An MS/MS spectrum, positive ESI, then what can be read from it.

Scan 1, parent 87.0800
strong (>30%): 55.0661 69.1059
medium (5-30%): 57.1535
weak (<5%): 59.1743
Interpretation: Ion formula probably C5H11O+. This scan alone may not settle the call. Some main peaks are unassigned, so the spectrum may be mixed. tR 14.1 min.

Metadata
Organism or sample type: Homo sapiens
Mass spectrometer: LTQ Orbitrap Velos (Thermo Scientific)
Material: maternal plasma
Study: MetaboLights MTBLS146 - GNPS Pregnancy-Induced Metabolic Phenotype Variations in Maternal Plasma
